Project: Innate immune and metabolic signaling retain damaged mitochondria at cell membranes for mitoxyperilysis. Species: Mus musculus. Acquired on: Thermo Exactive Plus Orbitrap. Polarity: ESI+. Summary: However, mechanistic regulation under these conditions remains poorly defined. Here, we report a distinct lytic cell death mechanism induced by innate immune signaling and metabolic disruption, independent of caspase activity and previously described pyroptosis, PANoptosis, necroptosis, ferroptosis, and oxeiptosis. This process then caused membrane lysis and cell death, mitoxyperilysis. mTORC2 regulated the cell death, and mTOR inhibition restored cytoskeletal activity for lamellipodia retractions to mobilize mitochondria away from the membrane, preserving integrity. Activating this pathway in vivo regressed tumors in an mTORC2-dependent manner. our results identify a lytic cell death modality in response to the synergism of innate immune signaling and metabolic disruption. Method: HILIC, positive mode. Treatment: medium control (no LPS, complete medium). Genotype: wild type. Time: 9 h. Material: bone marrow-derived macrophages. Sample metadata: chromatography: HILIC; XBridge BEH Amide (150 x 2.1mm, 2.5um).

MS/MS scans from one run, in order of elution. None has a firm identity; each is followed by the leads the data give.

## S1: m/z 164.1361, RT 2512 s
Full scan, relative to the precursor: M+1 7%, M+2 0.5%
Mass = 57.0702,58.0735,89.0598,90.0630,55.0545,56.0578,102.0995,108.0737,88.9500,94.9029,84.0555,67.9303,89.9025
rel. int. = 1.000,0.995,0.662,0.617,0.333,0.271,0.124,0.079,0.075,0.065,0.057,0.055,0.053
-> Formula: undetermined. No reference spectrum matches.

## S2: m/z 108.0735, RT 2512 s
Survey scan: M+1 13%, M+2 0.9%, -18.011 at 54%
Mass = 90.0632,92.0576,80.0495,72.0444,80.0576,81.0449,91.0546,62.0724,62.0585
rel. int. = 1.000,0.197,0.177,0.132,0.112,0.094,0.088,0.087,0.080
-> Ion formula probably C4H11O3+. The selected precursor is its M+1 isotope peak.

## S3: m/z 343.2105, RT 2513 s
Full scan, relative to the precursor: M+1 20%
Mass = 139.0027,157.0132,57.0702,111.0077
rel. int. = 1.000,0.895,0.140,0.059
ann = -,C6H5O5+ loss of C12H26O,C4H9+,C5H3O3+
-> Tentatively tributyl (Z)-prop-1-ene-1,2,3-tricarboxylate, CCCCOC(=O)C=C(CC(=O)OCCCC)C(=O)OCCCC or a related isomer (C18H30O6, [M+H]+). Class: Carboxylic acids and derivatives.

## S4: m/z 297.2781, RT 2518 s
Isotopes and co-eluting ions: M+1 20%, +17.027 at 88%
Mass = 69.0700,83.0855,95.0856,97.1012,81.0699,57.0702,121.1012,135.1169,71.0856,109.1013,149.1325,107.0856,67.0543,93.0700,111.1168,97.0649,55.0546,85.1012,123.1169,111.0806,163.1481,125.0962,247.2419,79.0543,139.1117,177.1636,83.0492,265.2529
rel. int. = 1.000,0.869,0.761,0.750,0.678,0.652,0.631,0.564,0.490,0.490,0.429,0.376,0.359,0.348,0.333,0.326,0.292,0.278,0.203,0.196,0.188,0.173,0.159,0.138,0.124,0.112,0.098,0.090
ann = C5H9+,C6H11+,C7H11+,C7H13+,C6H9+,C4H9+,C9H13+ loss of C10H24O2,C10H15+ loss of C9H22O2,C5H11+,C8H13+ loss of C11H24O2,C11H17+ loss of C8H20O2,C8H11+ loss of C11H26O2,C5H7+,C7H9+,C8H15+ loss of C11H22O2,C6H9O+,C4H7+,C6H13+,C9H15+ loss of C10H22O2,C7H11O+ loss of C12H26O,C12H19+ loss of C7H18O2,C8H13O+ loss of C11H24O,C18H31+ loss of CH6O2,C6H7+,C9H15O+ loss of C10H22O,-,C5H7O+,C18H33O+ loss of CH4O
-> Tentatively the lipid FA 18:1 methyl ester (C19H36O2, [M+H]+).

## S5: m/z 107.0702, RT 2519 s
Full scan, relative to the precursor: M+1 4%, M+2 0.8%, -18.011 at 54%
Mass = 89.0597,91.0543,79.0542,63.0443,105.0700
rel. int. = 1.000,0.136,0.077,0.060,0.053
ann = C4H9O2+ loss of H2O,-,-,C2H7O2+ loss of C2H4O,-
-> [M+H]+ of C4H10O3, probably Diethylene glycol, OCCOCCO.
Possible structures for C4H10O3 [M+H]+ (probability): Diethylene glycol, OCCOCCO: 71%; not listed: 29%

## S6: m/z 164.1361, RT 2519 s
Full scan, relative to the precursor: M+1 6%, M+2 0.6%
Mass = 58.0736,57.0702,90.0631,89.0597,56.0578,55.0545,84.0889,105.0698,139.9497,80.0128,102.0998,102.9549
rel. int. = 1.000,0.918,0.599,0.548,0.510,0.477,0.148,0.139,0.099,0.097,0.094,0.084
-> Formula: undetermined. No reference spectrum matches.

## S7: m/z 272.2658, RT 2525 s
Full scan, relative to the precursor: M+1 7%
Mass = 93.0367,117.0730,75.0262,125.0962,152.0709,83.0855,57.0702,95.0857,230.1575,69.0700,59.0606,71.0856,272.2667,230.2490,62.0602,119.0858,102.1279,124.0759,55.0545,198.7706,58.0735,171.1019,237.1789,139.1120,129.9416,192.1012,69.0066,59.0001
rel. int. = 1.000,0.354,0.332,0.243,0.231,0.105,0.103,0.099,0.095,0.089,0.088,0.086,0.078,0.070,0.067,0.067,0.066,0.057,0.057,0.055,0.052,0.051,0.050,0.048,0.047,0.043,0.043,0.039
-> Composition C17H35O2+; not identified further. The selected precursor is its M+1 isotope peak.

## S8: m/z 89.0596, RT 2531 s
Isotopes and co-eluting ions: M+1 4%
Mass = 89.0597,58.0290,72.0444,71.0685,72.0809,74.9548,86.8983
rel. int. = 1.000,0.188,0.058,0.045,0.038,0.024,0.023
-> Fragments with one fitting formula: 58.0290 C2H4NO+. Formula: undetermined. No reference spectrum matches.
